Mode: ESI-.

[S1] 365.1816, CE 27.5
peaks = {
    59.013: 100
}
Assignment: Tentative composition C16H29O9-.

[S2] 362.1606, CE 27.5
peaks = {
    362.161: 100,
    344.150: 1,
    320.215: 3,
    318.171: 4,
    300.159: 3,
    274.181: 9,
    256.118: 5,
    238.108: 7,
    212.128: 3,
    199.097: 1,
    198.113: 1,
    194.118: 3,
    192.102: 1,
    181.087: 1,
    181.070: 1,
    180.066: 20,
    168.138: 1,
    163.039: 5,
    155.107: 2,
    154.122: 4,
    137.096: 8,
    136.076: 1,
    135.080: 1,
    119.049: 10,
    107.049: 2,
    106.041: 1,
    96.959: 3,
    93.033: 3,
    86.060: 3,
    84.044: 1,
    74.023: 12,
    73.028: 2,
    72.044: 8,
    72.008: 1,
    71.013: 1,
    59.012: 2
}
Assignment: Ion C19H24NO6-, likely [M-H]- of C19H25NO6; structure open.

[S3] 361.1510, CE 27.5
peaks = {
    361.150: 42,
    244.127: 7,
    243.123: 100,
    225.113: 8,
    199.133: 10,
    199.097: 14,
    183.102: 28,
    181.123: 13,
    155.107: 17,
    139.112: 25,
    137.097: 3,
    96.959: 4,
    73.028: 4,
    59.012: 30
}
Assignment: Ranked ion formulas (unconfirmed): C17H21N4O5- (87% of fragment height).

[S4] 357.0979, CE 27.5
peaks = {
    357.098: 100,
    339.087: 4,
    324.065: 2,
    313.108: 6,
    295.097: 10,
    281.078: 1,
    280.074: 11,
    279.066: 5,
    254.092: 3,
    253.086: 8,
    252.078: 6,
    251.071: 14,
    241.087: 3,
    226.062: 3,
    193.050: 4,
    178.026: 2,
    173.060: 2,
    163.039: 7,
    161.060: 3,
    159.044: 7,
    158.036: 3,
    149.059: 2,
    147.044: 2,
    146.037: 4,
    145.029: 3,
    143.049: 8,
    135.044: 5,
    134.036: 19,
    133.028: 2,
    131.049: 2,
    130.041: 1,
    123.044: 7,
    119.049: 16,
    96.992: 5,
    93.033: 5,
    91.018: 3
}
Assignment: Tentative composition C19H17O7-. The call may need more than this one scan.

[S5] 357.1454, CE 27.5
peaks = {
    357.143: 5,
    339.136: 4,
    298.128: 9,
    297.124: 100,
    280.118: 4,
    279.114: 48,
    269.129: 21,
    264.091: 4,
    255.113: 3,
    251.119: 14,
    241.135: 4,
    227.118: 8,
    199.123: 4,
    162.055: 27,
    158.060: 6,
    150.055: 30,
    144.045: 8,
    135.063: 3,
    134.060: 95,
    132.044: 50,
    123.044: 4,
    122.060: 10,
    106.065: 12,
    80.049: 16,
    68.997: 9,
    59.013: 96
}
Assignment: Tentative composition C19H21N2O5-.

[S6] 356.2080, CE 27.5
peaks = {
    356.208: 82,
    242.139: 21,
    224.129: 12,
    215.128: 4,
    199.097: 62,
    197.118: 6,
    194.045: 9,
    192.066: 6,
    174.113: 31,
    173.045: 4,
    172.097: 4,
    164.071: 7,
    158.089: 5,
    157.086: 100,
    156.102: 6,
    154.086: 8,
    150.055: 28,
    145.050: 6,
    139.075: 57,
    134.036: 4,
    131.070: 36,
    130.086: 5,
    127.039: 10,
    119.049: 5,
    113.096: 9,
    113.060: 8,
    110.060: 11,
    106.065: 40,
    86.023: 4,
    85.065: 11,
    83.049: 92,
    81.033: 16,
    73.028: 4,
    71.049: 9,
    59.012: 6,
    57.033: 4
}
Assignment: Ion C18H30NO6-, likely [M-H]- of C18H31NO6; structure open.

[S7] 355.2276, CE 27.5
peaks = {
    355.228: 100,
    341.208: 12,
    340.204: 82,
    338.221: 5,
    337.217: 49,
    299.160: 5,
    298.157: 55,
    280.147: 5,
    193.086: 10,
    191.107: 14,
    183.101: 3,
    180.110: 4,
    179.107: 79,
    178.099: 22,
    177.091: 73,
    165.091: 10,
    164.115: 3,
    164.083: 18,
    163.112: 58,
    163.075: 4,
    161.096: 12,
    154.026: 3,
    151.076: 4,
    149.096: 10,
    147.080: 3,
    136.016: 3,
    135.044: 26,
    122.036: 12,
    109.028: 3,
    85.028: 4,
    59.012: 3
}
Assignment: Precursor loses H2O to 337.217. Low-mass fragments fit 122.036 C5H4N3O-.

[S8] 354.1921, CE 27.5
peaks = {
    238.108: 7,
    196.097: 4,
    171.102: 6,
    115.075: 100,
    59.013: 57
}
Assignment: Tentative composition C18H28NO6-.

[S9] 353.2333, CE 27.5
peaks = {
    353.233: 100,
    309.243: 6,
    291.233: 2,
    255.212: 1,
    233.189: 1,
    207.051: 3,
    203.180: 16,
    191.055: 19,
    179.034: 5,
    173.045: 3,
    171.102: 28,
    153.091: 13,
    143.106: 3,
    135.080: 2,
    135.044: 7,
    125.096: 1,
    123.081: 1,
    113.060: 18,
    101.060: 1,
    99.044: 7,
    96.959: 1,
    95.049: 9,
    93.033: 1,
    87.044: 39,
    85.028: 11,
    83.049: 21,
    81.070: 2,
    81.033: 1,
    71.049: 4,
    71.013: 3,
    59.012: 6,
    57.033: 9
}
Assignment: Ion C20H33O5-, likely [M-H]- of C20H34O5; structure open.

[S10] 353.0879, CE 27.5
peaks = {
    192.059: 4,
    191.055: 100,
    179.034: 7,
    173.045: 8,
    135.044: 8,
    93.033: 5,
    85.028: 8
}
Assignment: [M-H]- of C16H18O9; best candidate, uncertain: Chlorogenic Acid, O=C(C=Cc1ccc(O)c(O)c1)OC1CC(O)(C(=O)O)CC(O)C1O. The call may need more than this one scan. (p = 0.53).
Possible structures for C16H18O9 [M-H]- (probability): Chlorogenic Acid, O=C(C=Cc1ccc(O)c(O)c1)OC1CC(O)(C(=O)O)CC(O)C1O 53%; not listed 47%
Peak assignments: m/z 191.055 C7H11O6-; m/z 179.034 C9H7O4-

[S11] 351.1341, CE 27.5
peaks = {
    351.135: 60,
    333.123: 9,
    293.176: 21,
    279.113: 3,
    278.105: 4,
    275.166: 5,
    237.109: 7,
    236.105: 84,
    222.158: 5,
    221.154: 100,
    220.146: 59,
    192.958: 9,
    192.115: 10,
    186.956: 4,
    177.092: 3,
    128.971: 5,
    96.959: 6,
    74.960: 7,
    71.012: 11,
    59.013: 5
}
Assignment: Not annotated.

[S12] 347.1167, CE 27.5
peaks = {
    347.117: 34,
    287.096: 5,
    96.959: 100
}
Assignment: Tentative composition C15H23O7S-.

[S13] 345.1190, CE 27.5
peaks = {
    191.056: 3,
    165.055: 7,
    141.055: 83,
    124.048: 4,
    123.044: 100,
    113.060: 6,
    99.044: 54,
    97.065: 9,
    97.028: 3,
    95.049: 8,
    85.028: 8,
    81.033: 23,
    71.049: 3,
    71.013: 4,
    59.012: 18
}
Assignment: Composition C15H21O9-; not identified further.

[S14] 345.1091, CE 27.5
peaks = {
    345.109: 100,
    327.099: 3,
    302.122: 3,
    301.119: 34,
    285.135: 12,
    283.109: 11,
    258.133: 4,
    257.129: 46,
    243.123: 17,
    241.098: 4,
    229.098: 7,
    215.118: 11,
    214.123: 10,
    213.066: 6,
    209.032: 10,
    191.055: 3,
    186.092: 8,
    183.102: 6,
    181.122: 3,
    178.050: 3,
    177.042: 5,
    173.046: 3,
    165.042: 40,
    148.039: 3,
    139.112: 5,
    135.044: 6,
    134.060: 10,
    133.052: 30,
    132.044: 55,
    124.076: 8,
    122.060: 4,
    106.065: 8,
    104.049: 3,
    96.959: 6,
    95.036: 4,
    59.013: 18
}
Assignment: Precursor loses CO2 to 301.119, C5H8O4 to 213.066. Low-mass fragments fit 173.046 C7H9O5-, 165.042 C6H5N4O2-, 133.052 C6H5N4-, 95.036 C3H3N4-.

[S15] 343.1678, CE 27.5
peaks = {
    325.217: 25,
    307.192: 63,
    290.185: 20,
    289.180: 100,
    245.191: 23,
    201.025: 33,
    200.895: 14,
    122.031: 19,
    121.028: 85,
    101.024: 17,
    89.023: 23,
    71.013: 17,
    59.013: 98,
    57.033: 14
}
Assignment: Composition C18H28ClO4-; not identified further.

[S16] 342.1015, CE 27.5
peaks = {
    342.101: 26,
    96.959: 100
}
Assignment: Tentative composition C15H20NO6S-.

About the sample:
Study organism: Vachellia farnesiana
Acquired on: Q Exactive
Data set: Reference metabolome of Vachellia farnesiana, several tissues, redundant spectra removed
